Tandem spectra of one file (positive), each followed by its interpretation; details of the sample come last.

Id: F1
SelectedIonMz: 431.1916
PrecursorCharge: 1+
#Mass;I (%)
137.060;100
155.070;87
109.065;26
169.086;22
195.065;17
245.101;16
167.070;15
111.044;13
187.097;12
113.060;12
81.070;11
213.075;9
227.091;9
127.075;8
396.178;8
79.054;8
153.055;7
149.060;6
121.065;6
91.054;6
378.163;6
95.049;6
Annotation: Likely formula C20H30O10 ([M+H]+, ion C20H31O10+). Retention 5.7 min.
Peak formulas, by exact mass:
  m/z 79.054 C6H7+
  m/z 81.070 C6H9+
  m/z 91.054 C7H7+
  m/z 95.049 C6H7O+
  m/z 109.065 C7H9O+
  m/z 111.044 C6H7O2+
  m/z 113.060 C6H9O2+
  m/z 121.065 C8H9O+
  m/z 127.075 C7H11O2+
  m/z 137.060 C8H9O2+
  m/z 149.060 C9H9O2+
  m/z 153.055 C8H9O3+
  m/z 155.070 C8H11O3+
  m/z 167.070 C9H11O3+
  m/z 169.086 C9H13O3+
  m/z 187.097 C9H15O4+
  m/z 195.065 C10H11O4+
  m/z 227.091 C11H15O5+
  m/z 245.101 C11H17O6+

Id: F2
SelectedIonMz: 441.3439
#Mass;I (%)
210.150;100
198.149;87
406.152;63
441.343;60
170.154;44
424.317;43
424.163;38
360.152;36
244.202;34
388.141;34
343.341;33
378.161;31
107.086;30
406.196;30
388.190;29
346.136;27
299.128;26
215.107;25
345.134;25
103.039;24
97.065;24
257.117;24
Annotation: Likely formula C23H44N4O4 ([M+H]+, ion C23H45N4O4+). A better scan would help confirm this. Retention 5.7 min.
Peak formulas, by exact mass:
  m/z 97.065 C6H9O+
  m/z 103.039 C4H7O3+
  m/z 107.086 C8H11+
  m/z 170.154 C10H20NO+
  m/z 198.149 C11H20NO2+
  m/z 210.150 C12H20NO2+
  m/z 215.107 C14H15O2+
  m/z 244.202 C12H26N3O2+
  m/z 424.317 C23H42N3O4+ (NH3 lost)
  m/z 441.343 C23H45N4O4+ (precursor)

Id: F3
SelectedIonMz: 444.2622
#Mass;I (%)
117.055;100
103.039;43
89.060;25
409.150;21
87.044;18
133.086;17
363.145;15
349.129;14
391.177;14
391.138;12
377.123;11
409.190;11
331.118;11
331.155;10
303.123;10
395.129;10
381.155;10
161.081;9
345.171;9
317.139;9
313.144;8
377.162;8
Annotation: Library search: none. No confident formula. Low-mass fragments fit 161.081 C7H13O4+, 133.086 C6H13O3+, 117.055 C5H9O3+, 103.039 C4H7O3+, 89.060 C4H9O2+, 87.044 C4H7O2+. Possible markers: 133.086 (polyethylene glycol unit), 89.060 (polyethylene glycol unit). Retention 5.7 min.

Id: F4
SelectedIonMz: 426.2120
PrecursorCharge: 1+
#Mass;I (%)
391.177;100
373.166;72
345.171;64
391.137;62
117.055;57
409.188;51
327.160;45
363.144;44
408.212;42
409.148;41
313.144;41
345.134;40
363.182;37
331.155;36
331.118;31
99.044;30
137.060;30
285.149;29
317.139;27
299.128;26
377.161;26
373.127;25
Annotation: Likely formula C21H28O8 ([M+NH4]+, ion C21H32NO8+). Retention 5.8 min.
Peak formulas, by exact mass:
  m/z 99.044 C5H7O2+
  m/z 117.055 C5H9O3+
  m/z 137.060 C8H9O2+
  m/z 285.149 C18H21O3+
  m/z 299.128 C18H19O4+
  m/z 313.144 C19H21O4+
  m/z 317.139 C18H21O5+
  m/z 327.160 C20H23O4+ (CH9NO4 lost)
  m/z 331.118 C18H19O6+ (C3H13NO2 lost)
  m/z 331.155 C19H23O5+ (C2H9NO3 lost)
  m/z 345.134 C19H21O6+ (C2H11NO2 lost)
  m/z 345.171 C20H25O5+ (CH7NO3 lost)
  m/z 363.144 C19H23O7+ (C2H9NO lost)
  m/z 373.166 C21H25O6+ (2 H2O + NH3 lost)

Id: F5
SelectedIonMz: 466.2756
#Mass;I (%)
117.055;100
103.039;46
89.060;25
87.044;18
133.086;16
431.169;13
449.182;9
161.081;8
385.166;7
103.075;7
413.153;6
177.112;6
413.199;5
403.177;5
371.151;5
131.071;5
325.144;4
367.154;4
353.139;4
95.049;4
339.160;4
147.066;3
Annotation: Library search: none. No confident formula. Low-mass fragments fit 161.081 C7H13O4+, 133.086 C6H13O3+, 117.055 C5H9O3+, 103.075 C5H11O2+, 103.039 C4H7O3+, 89.060 C4H9O2+, 87.044 C4H7O2+. Possible markers: 133.086 (polyethylene glycol unit), 89.060 (polyethylene glycol unit). Retention 5.8 min.

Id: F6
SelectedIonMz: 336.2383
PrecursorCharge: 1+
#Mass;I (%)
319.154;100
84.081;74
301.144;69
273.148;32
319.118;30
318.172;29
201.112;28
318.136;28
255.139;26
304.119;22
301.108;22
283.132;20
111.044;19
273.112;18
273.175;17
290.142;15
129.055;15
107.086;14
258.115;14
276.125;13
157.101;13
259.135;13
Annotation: Composition C16H34NO6+; not identified further. This ion alone may not settle the call. Retention 5.9 min.

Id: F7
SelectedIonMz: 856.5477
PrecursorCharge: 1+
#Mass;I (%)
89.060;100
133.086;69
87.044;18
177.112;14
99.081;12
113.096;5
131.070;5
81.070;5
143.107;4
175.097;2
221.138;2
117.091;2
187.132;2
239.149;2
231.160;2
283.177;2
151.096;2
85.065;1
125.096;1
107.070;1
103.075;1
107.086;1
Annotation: Ion formula probably C38H82NO19+. Retention 5.9 min.
Possible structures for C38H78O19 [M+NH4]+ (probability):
  CCC(CO)(COCCOCCOCCOCCOCCOCCOCCOCCO)COCCOCCOCCOCCOCCOCCOCCOCCO (in silico): 8%
  OCCOCCOCCOCCOCCOCCOCCOCCOCCCCOCCOCCOCCOCCOCCOCCOCCOCCOCCO: 4%
  none of these: 88%
Peak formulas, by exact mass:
  m/z 81.070 C6H9+
  m/z 87.044 C4H7O2+
  m/z 89.060 C4H9O2+
  m/z 99.081 C6H11O+
  m/z 113.096 C7H13O+
  m/z 131.070 C6H11O3+
  m/z 133.086 C6H13O3+
  m/z 177.112 C8H17O4+

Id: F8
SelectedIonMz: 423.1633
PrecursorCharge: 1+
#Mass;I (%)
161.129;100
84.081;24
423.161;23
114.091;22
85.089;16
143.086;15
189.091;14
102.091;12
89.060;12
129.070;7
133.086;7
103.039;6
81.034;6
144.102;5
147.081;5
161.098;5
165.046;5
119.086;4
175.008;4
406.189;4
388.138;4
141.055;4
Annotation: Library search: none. No confident formula. Low-mass fragments fit 161.129 C7H17N2O2+, 144.102 C7H14NO2+, 143.086 C11H11+, 133.086 C6H13O3+, 129.070 C10H9+, 114.091 C6H12NO+, 103.039 C4H7O3+, 102.091 C5H12NO+, 89.060 C4H9O2+, 84.081 C5H10N+, 81.034 C5H5O+. Possible markers: 84.081 (lysine or pipecolate immonium). Retention 5.9 min.

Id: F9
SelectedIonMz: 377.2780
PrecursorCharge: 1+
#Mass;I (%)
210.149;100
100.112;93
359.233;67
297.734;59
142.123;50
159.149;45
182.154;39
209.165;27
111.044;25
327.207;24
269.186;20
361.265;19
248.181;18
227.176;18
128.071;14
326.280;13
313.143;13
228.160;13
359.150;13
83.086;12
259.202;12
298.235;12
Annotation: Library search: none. No confident formula. Low-mass fragments fit 159.149 C8H19N2O+, 142.123 C8H16NO+, 128.071 C6H10NO2+, 111.044 C6H7O2+, 100.112 C6H14N+, 83.086 C6H11+. Retention 6.0 min.

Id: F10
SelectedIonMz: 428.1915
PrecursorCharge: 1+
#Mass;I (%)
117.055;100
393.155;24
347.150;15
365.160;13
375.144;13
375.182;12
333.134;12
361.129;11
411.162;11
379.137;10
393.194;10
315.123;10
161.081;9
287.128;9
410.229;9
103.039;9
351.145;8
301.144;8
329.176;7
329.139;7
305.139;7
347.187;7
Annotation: Likely formula C20H26O9 ([M+NH4]+, ion C20H30NO9+). Retention 6.0 min.
Peak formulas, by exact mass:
  m/z 103.039 C4H7O3+
  m/z 117.055 C5H9O3+
  m/z 161.081 C7H13O4+
  m/z 287.128 C17H19O4+
  m/z 301.144 C18H21O4+
  m/z 305.139 C17H21O5+
  m/z 315.123 C18H19O5+
  m/z 329.139 C19H21O5+ (CH9NO4 lost)
  m/z 333.134 C18H21O6+ (C2H9NO3 lost)
  m/z 347.150 C19H23O6+ (CH7NO3 lost)
  m/z 351.145 C18H23O7+ (C2H7NO2 lost)
  m/z 361.129 C19H21O7+ (CH9NO2 lost)
  m/z 365.160 C19H25O7+ (CH5NO2 lost)
  m/z 375.144 C20H23O7+ (2 H2O + NH3 lost)
  m/z 393.155 C20H25O8+ (H2O + NH3 lost)

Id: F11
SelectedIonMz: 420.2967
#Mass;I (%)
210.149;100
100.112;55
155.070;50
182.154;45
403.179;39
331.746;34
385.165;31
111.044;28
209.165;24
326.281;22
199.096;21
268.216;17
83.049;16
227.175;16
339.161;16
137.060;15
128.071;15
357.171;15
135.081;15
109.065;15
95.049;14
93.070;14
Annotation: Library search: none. No confident formula. Low-mass fragments fit 155.070 C8H11O3+, 135.081 C9H11O+, 128.071 C6H10NO2+, 111.044 C6H7O2+, 109.065 C7H9O+, 100.112 C6H14N+, 95.049 C6H7O+, 93.070 C7H9+, 83.049 C5H7O+. Retention 6.2 min.

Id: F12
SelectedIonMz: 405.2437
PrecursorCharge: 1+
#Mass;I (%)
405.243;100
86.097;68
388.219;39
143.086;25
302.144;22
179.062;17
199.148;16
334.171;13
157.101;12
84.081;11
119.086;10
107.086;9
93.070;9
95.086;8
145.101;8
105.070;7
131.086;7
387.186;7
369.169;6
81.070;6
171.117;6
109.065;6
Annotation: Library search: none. No confident formula. Precursor loses NH3 to 388.219. Low-mass fragments fit 171.117 C13H15+, 157.101 C12H13+, 145.101 C11H13+, 143.086 C11H11+, 131.086 C10H11+, 119.086 C9H11+, 109.065 C7H9O+, 107.086 C8H11+, 105.070 C8H9+, 95.086 C7H11+, 93.070 C7H9+, 86.097 C5H12N+, 84.081 C5H10N+, 81.070 C6H9+. Possible markers: 86.097 (leucine or isoleucine immonium), 84.081 (lysine or pipecolate immonium). Retention 6.3 min.

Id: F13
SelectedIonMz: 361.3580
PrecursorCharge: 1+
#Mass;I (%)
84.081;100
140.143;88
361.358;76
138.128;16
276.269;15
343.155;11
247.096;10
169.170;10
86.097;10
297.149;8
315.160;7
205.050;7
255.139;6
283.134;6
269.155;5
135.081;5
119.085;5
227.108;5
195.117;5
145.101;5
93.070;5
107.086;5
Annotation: Likely formula C24H44N2 ([M+H]+, ion C24H45N2+). Retention 6.3 min.
Peak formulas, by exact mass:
  m/z 84.081 C5H10N+
  m/z 86.097 C5H12N+
  m/z 93.070 C7H9+
  m/z 107.086 C8H11+
  m/z 119.085 C9H11+
  m/z 138.128 C9H16N+
  m/z 140.143 C9H18N+
  m/z 145.101 C11H13+
  m/z 169.170 C10H21N2+
  m/z 276.269 C19H34N+ (C5H11N lost)
  m/z 361.358 C24H45N2+ (precursor)

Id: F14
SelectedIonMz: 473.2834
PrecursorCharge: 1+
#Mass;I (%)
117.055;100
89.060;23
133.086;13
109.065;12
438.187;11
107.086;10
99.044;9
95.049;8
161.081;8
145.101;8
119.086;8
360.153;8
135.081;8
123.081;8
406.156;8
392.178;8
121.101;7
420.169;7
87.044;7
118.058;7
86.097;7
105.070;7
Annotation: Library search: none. No confident formula. Low-mass fragments fit 161.081 C7H13O4+, 145.101 C11H13+, 135.081 C9H11O+, 133.086 C6H13O3+, 123.081 C8H11O+, 121.101 C9H13+, 119.086 C9H11+, 117.055 C5H9O3+, 109.065 C7H9O+, 107.086 C8H11+, 105.070 C8H9+, 99.044 C5H7O2+, 95.049 C6H7O+, 89.060 C4H9O2+, 87.044 C4H7O2+, 86.097 C5H12N+. Possible markers: 89.060 (polyethylene glycol unit). Retention 6.4 min.

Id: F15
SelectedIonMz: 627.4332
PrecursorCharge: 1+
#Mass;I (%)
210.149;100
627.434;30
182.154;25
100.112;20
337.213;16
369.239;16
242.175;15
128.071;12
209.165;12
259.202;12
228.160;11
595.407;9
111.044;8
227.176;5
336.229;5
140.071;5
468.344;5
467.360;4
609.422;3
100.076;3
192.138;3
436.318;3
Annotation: [M+H]+ of C32H58N4O8; best candidate, uncertain: COC(=O)CCCCCNC(=O)CCCCCNC(=O)CCCCCNC(=O)CCCCCNC(=O)CCCCC(=O)OC. Retention 6.5 min.
Possible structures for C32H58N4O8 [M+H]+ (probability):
  COC(=O)CCCCCNC(=O)CCCCCNC(=O)CCCCCNC(=O)CCCCCNC(=O)CCCCC(=O)OC: 51%
  none of these: 49%
Peak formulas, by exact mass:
  m/z 100.112 C6H14N+
  m/z 111.044 C6H7O2+
  m/z 128.071 C6H10NO2+
  m/z 140.071 C7H10NO2+
  m/z 182.154 C11H20NO+
  m/z 209.165 C12H21N2O+
  m/z 210.149 C12H20NO2+
  m/z 227.176 C12H23N2O2+
  m/z 228.160 C12H22NO3+
  m/z 242.175 C13H24NO3+
  m/z 259.202 C13H27N2O3+
  m/z 336.229 C18H30N3O3+
  m/z 337.213 C18H29N2O4+
  m/z 369.239 C19H33N2O5+
  m/z 468.344 C25H46N3O5+
  m/z 595.407 C31H55N4O7+ (CH4O lost)
  m/z 627.434 C32H59N4O8+ (precursor)

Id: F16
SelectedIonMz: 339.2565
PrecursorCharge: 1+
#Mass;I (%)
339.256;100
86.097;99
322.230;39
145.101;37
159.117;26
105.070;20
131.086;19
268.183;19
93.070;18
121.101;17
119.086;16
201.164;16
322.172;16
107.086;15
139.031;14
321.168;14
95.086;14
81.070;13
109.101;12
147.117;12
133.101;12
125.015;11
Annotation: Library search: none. Ranked ion formulas (unconfirmed): C20H36ClN2+ (87% of fragment height). Precursor loses NH3 to 322.230. Low-mass fragments fit 147.117 C11H15+, 133.101 C10H13+, 131.086 C10H11+, 121.101 C9H13+, 119.086 C9H11+, 109.101 C8H13+, 107.086 C8H11+, 105.070 C8H9+, 95.086 C7H11+, 93.070 C7H9+, 86.097 C5H12N+, 81.070 C6H9+. Possible markers: 86.097 (leucine or isoleucine immonium). Retention 6.6 min.

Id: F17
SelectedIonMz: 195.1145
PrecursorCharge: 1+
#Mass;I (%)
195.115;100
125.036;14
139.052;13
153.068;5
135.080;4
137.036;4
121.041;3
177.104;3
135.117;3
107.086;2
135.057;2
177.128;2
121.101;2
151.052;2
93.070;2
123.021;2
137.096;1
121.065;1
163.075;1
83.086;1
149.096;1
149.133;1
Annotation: Tentatively Octylphosphonic acid, CCCCCCCCP(=O)(O)O or a related isomer (C8H19O3P, [M+H]+). Retention 6.8 min.
Possible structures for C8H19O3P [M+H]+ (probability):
  Octylphosphonic acid, CCCCCCCCP(=O)(O)O: 42%
  none of these: 58%
Peak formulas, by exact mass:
  m/z 83.086 C6H11+
  m/z 93.070 C7H9+
  m/z 107.086 C8H11+ (H9O3P lost)
  m/z 123.021 C3H8O3P+ (C5H12 lost)
  m/z 125.036 C3H10O3P+ (C5H10 lost)
  m/z 137.036 C4H10O3P+ (C4H10 lost)
  m/z 139.052 C4H12O3P+ (C4H8 lost)
  m/z 151.052 C5H12O3P+ (C3H8 lost)
  m/z 153.068 C5H14O3P+ (C3H6 lost)
  m/z 195.115 C8H20O3P+ (precursor)

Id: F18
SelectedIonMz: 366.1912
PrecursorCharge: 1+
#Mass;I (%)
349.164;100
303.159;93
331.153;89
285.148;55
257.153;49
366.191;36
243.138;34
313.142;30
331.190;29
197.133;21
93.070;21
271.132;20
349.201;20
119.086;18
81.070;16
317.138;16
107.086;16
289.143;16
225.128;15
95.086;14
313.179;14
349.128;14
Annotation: Likely formula C19H24O6 ([M+NH4]+, ion C19H28NO6+). Retention 6.8 min.
Peak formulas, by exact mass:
  m/z 81.070 C6H9+
  m/z 93.070 C7H9+
  m/z 95.086 C7H11+
  m/z 107.086 C8H11+
  m/z 119.086 C9H11+
  m/z 197.133 C15H17+
  m/z 225.128 C16H17O+
  m/z 243.138 C16H19O2+
  m/z 257.153 C17H21O2+
  m/z 271.132 C17H19O3+ (C2H9NO3 lost)
  m/z 285.148 C18H21O3+ (CH7NO3 lost)
  m/z 289.143 C17H21O4+ (C2H7NO2 lost)
  m/z 303.159 C18H23O4+ (CH5NO2 lost)
  m/z 317.138 C18H21O5+ (CH7NO lost)
  m/z 366.191 C19H28NO6+ (precursor)

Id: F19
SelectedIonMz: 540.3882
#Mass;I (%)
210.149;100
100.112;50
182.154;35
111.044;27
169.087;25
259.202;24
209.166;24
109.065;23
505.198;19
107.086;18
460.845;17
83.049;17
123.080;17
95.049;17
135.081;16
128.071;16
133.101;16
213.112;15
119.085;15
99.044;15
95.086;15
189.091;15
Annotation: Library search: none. No confident formula. Low-mass fragments fit 135.081 C9H11O+, 133.101 C10H13+, 128.071 C6H10NO2+, 123.080 C8H11O+, 119.085 C9H11+, 111.044 C6H7O2+, 109.065 C7H9O+, 107.086 C8H11+, 100.112 C6H14N+, 99.044 C5H7O2+, 95.086 C7H11+, 95.049 C6H7O+, 83.049 C5H7O+. Retention 6.9 min.

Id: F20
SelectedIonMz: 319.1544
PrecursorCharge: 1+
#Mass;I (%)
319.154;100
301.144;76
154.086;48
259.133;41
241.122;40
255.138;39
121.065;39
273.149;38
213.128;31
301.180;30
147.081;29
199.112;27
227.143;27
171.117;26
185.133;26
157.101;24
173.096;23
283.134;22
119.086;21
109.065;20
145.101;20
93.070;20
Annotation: Likely formula C18H22O5 ([M+H]+, ion C18H23O5+). Retention 6.9 min.
Peak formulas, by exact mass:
  m/z 93.070 C7H9+
  m/z 109.065 C7H9O+
  m/z 119.086 C9H11+
  m/z 121.065 C8H9O+
  m/z 145.101 C11H13+
  m/z 147.081 C10H11O+
  m/z 157.101 C12H13+
  m/z 171.117 C13H15+
  m/z 173.096 C12H13O+
  m/z 185.133 C14H17+
  m/z 199.112 C14H15O+
  m/z 213.128 C15H17O+
  m/z 227.143 C16H19O+ (C2H4O4 lost)
  m/z 241.122 C16H17O2+ (C2H6O3 lost)
  m/z 255.138 C17H19O2+ (CH2O2 + H2O lost)
  m/z 259.133 C16H19O3+ (C2H4O2 lost)
  m/z 273.149 C17H21O3+ (CH2O2 lost)
  m/z 283.134 C18H19O3+ (2 H2O lost)
  m/z 301.144 C18H21O4+ (H2O lost)
  m/z 319.154 C18H23O5+ (precursor)

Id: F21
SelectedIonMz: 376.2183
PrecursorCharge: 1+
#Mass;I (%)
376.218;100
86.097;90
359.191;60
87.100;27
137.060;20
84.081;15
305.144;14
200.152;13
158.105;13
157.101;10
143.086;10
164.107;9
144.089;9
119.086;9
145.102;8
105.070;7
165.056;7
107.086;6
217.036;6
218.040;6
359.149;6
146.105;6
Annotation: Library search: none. No confident formula. Low-mass fragments fit 164.107 C10H14NO+, 157.101 C12H13+, 145.102 C11H13+, 143.086 C11H11+, 137.060 C8H9O2+, 119.086 C9H11+, 107.086 C8H11+, 105.070 C8H9+, 86.097 C5H12N+, 84.081 C5H10N+. Possible markers: 86.097 (leucine or isoleucine immonium), 84.081 (lysine or pipecolate immonium). Retention 7.1 min.

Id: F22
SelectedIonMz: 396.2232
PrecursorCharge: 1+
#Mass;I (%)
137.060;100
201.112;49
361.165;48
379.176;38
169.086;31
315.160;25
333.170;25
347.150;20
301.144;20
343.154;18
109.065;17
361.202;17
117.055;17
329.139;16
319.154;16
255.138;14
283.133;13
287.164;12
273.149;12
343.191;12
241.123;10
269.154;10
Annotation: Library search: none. No confident formula. Low-mass fragments fit 169.086 C9H13O3+, 137.060 C8H9O2+, 117.055 C5H9O3+, 109.065 C7H9O+. Retention 7.1 min.

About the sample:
Source given for the study: Ocean Environmental Samples
MS platform: Q Exactive
This injection: method: Q Exactive
Title: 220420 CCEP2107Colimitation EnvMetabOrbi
Tags: Ocean
